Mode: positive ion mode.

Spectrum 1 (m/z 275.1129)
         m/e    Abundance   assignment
      57.035         0.04     C3H5O+
      73.066         0.10     C4H9O+
      75.045         0.04    C3H7O2+
     100.076         0.38
     101.024         0.21    C4H5O3+
     101.060         0.12    C5H9O2+
     117.055         0.12    C5H9O3+
     120.081         0.06
     128.108         0.05
     129.055         0.06    C6H9O3+
     139.076         0.06   C8H11O2+
     141.091         0.06   C8H13O2+
     155.070         1.00   C8H11O3+
     156.074         0.10
     181.086         0.06 C10H13O3+ (loss of C2H6O4)
     183.066         0.26 C9H11O4+ (loss of C3H8O3)
     231.113         0.05
     257.102         0.11 C12H17O6+ (loss of H2O)
ID: Best ion formula, uncertain: C12H19O7+. It comes off at 2.4 min.

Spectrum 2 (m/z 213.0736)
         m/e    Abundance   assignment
      55.055         0.02      C4H7+
      70.066         0.03
      73.066         0.20     C4H9O+
      79.022         0.02
      86.097         0.04
      87.045         0.25    C4H7O2+
      88.076         0.04
     101.060         0.39    C5H9O2+
     113.035         0.02
     115.039         0.20 C5H7O3+ (loss of C3H7NaO2)
     141.016         0.05 C4H6NaO4+ (loss of C4H8O)
     141.103         0.04
     143.034         0.04 C6H7O4+ (loss of C2H7NaO)
     155.070         0.04 C8H11O3+ (loss of H3NaO2)
     159.007         0.02
     166.086         0.03
     169.097         0.03
     171.113         0.02
     195.063         0.02 C8H12NaO4+ (loss of H2O)
     211.109         0.03
     211.144         0.08
     213.074         1.00  precursor
ID: Best ion formula, uncertain: C8H14NaO5+. The call may need more than this one scan. It comes off at 2.4 min.

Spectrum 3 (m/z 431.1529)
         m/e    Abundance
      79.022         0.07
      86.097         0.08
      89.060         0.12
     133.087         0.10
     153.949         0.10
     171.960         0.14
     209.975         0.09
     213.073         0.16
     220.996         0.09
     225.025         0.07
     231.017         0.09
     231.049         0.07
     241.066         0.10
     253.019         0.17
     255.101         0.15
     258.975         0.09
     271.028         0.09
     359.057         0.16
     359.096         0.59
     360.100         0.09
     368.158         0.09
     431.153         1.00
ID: Likely metal adduct ion. It comes off at 2.4 min.

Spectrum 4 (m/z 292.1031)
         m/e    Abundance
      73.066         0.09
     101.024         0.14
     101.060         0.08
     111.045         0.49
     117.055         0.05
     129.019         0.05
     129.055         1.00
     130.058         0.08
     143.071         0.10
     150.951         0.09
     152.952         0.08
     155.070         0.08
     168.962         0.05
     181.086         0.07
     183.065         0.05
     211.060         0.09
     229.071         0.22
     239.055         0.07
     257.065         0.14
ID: Ranked ion formulas (unconfirmed): C11H18NO8+ (score 0.82, explains 84%). Under C11H18NO8+: fragment formulas: 257.065 C11H13O7+, 239.055 C11H11O6+, 229.071 C10H13O6+, 211.060 C10H11O5+, 183.065 C9H11O4+, 181.086 C10H13O3+, 155.070 C8H11O3+, 143.071 C7H11O3+, 129.055 C6H9O3+, 129.019 C5H5O4+, 117.055 C5H9O3+, 111.045 C6H7O2+, 101.060 C5H9O2+, 101.024 C4H5O3+, 73.066 C4H9O+. It comes off at 2.4 min.

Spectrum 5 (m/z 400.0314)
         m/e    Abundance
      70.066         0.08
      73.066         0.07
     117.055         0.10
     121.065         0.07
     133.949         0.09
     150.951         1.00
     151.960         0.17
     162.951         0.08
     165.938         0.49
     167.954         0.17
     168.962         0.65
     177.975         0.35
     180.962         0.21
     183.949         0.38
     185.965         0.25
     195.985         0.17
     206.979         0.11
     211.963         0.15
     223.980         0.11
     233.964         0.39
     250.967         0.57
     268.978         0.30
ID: Likely inorganic or metal-containing ion. It comes off at 2.4 min.

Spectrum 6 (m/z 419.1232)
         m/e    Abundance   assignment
     117.055         0.14    C5H9O3+
     130.160         0.12
     147.033         0.09 C5H8ClN2O+
     156.981         0.09 C5H2ClN2O2+
     159.065         0.08   C7H11O4+
     173.081         0.09   C8H13O4+
     174.992         0.47 C5H4ClN2O3+
     191.972         0.06
     193.002         0.54
     204.009         0.06
     205.988         0.06
     219.090         0.30
     223.001         0.09
     227.139         0.06
     229.037         0.13
     237.101         0.38
     247.049         1.00
     247.999         0.06
     248.051         0.08
     265.060         0.38 C10H10ClN6O+
     301.096         0.17
     319.107         0.38 C14H16ClN6O+
ID: Best ion formula, uncertain: C18H20ClN6O4+. It comes off at 2.4 min.

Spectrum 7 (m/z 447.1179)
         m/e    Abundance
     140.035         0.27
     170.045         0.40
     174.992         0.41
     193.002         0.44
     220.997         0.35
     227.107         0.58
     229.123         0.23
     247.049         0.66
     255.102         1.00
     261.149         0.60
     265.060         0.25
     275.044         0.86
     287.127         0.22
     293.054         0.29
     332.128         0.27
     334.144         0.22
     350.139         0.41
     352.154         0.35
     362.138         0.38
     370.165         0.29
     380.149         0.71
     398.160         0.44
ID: Reads as calcium adduct ion (CaC18H26NO8Na+). It comes off at 2.4 min.

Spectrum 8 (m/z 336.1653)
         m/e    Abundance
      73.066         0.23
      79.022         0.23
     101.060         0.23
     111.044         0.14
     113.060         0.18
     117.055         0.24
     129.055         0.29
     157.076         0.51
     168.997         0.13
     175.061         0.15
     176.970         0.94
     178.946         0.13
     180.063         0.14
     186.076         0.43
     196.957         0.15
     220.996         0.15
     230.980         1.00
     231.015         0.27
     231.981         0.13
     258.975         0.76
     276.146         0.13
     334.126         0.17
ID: Best ion formula, uncertain: C14H26NO8+. This scan alone may not settle the call. Some main peaks are unassigned, so the spectrum may be mixed. It comes off at 2.4 min.

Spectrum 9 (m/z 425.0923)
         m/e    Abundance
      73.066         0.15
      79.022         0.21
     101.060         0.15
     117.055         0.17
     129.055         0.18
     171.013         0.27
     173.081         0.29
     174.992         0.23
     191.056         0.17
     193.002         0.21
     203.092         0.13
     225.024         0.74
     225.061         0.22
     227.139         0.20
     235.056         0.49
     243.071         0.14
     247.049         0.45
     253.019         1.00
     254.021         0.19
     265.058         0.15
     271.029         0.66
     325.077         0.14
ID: Small ions: 129.055 C6H9O3+, 117.055 C5H9O3+, 101.060 C5H9O2+, 73.066 C4H9O+. It comes off at 2.5 min.

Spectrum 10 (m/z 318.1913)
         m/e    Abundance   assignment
      71.050         0.44     C4H7O+
      73.066         0.28     C4H9O+
      84.045         0.12
      86.097         0.38
      87.045         0.16    C4H7O2+
     101.060         0.21    C5H9O2+
     113.060         0.98    C6H9O2+
     115.039         0.18    C5H7O3+
     115.076         0.13   C6H11O2+
     117.055         0.22    C5H9O3+
     129.055         0.20    C6H9O3+
     139.076         0.17   C8H11O2+
     162.974         0.28
     174.992         0.15
     180.984         0.53
     181.086         1.00
     186.076         0.16  C8H12NO4+
     189.076         0.17   C8H13O5+
     197.129         0.42
     202.108         0.88  C9H16NO4+
     225.124         0.32
     241.012         0.14
ID: Best ion formula, uncertain: C15H28NO6+. The call may need more than this one scan. It comes off at 2.5 min.

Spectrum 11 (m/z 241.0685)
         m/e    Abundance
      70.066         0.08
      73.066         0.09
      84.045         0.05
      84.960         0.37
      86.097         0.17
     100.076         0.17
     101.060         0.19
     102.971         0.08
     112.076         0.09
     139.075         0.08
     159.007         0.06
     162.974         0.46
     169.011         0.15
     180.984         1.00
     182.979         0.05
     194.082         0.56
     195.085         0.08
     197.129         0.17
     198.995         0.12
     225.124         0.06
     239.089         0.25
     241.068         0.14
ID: Small ions: 101.060 C5H9O2+, 84.045 C4H6NO+, 73.066 C4H9O+. It comes off at 2.5 min.

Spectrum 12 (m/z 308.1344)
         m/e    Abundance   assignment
      57.035         0.08     C3H5O+
      73.066         0.10     C4H9O+
     101.060         0.15    C5H9O2+
     103.040         0.23    C4H7O3+
     111.045         0.23    C6H7O2+
     117.055         0.19    C5H9O3+
     129.055         1.00    C6H9O3+
     134.979         0.13
     145.050         0.34    C6H9O4+
     152.989         0.13
     155.070         0.37   C8H11O3+
     171.065         0.27   C8H11O4+
     174.992         0.25
     183.066         0.48   C9H11O4+
     193.002         0.25
     201.076         0.10   C9H13O5+
     225.047         0.13
     227.139         0.23
     228.142         0.21
     257.102         0.13
     273.097         0.12 C12H17O7+ (loss of H2O + NH3)
     275.113         0.16
ID: C12H22NO8+; most likely C12H18O8 as [M+NH4]+. No structure assigned. It comes off at 2.5 min.

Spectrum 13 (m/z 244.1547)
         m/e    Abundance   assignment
      57.035         0.13     C3H5O+
      70.066         0.19     C4H8N+
      73.066         0.18     C4H9O+
      83.050         0.11     C5H7O+
      84.045         0.09    C4H6NO+
      86.097         1.00    C5H12N+
      91.055         0.13      C7H7+
      98.061         0.08    C5H8NO+
     100.076         0.13   C5H10NO+
     101.024         0.14    C4H5O3+
     101.060         0.21    C5H9O2+
     111.045         0.33    C6H7O2+
     117.055         0.85    C5H9O3+
     120.081         0.17    C8H10N+
     129.055         0.34    C6H9O3+
     164.083         0.13 C10H12O2+•
     171.028         0.09
     175.087         0.27
     180.985         0.10
     187.123         0.10
     197.129         0.28
     203.082         0.24
ID: Best ion formula, uncertain: C12H22NO4+. It comes off at 2.5 min.

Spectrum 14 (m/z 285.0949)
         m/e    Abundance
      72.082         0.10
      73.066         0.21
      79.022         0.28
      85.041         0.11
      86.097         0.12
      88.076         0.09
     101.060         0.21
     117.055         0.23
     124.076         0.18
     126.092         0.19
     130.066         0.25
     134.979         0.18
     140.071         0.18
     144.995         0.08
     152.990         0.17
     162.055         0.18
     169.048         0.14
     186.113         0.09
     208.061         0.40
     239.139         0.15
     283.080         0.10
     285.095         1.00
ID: Small ions: 130.066 C9H8N+, 126.092 C7H12NO+, 117.055 C5H9O3+, 101.060 C5H9O2+, 88.076 C4H10NO+, 85.041 C3H5N2O+, 73.066 C4H9O+, 72.082 C4H10N+. It comes off at 2.5 min.

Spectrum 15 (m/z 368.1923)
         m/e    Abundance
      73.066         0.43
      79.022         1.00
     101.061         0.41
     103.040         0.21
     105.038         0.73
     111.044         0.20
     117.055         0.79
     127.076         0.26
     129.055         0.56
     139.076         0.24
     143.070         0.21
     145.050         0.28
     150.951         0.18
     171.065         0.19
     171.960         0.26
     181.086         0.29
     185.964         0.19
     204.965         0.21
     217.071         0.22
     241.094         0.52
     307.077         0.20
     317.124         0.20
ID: Small ions: 117.055 C5H9O3+, 103.040 C4H7O3+, 101.061 C5H9O2+, 73.066 C4H9O+. It comes off at 2.5 min.

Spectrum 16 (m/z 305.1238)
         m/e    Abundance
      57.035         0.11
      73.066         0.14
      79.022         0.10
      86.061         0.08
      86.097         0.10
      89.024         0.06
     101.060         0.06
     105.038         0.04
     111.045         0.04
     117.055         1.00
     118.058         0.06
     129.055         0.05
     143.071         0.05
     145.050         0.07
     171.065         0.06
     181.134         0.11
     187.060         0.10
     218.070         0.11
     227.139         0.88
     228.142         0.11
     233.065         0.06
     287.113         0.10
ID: Small ions: 117.055 C5H9O3+, 101.060 C5H9O2+, 89.024 C3H5O3+, 86.097 C5H12N+, 86.061 C4H8NO+, 73.066 C4H9O+, 57.035 C3H5O+. It comes off at 2.5 min.

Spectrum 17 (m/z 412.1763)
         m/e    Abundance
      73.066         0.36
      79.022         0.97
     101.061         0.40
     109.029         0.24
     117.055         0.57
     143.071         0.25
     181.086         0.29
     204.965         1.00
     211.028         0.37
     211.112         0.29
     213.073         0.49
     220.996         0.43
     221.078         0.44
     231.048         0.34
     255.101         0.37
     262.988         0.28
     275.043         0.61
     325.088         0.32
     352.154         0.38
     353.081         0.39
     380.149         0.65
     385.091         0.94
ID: Best ion formula, uncertain: C23H26NO6+. This scan alone may not settle the call. It comes off at 2.5 min.

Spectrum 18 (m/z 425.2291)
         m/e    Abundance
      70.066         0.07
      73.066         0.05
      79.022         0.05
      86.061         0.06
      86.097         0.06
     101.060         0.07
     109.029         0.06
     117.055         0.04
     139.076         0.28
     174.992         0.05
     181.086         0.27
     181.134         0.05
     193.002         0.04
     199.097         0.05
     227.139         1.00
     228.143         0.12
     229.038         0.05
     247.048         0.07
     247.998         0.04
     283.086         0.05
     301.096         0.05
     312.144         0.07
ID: Small ions: 109.029 C6H5O2+, 101.060 C5H9O2+, 86.097 C5H12N+, 86.061 C4H8NO+, 73.066 C4H9O+, 70.066 C4H8N+. It comes off at 2.5 min.

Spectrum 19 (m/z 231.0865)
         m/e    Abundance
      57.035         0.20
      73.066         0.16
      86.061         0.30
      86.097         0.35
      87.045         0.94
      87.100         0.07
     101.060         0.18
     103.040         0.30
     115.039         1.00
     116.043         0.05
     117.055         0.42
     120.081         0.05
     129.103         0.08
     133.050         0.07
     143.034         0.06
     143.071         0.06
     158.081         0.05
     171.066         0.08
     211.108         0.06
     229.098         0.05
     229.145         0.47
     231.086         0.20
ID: Small ions: 120.081 C8H10N+, 117.055 C5H9O3+, 115.039 C5H7O3+, 103.040 C4H7O3+, 101.060 C5H9O2+, 87.045 C4H7O2+, 86.061 C4H8NO+, 73.066 C4H9O+, 57.035 C3H5O+. It comes off at 2.5 min.

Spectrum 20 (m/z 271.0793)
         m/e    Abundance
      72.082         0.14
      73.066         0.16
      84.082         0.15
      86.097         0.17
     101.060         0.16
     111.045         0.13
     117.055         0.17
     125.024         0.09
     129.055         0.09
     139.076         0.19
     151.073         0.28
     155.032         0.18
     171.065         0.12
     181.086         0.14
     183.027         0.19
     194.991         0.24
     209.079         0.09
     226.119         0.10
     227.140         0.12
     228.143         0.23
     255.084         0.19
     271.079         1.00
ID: Small ions: 117.055 C5H9O3+, 101.060 C5H9O2+, 84.082 C5H10N+, 73.066 C4H9O+. It comes off at 2.5 min.

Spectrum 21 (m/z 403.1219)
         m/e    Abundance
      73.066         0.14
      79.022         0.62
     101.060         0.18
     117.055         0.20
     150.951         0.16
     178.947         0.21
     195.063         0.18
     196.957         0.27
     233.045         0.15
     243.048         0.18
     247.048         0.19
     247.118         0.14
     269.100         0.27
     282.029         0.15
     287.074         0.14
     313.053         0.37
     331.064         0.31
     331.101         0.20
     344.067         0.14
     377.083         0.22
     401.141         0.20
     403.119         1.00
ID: Small ions: 117.055 C5H9O3+, 101.060 C5H9O2+, 73.066 C4H9O+. It comes off at 2.6 min.

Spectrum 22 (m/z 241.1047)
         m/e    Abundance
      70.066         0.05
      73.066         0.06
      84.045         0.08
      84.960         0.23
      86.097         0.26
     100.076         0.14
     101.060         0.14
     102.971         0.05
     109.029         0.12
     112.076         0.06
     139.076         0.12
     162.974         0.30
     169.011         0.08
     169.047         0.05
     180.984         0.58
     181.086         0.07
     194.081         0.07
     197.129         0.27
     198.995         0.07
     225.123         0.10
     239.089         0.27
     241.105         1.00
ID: Small ions: 101.060 C5H9O2+, 73.066 C4H9O+. It comes off at 2.6 min.

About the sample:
Organism: Fusarium fujikuroi
MS platform: Q Exactive
Study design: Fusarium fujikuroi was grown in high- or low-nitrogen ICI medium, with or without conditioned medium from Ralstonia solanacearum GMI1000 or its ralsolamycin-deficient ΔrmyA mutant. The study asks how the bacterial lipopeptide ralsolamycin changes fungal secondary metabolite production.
This injection: treatment: unconditioned medium control; medium: low-nitrogen ICI medium (6 mM NH4NO3); material: culture extract
Study: Fusarium
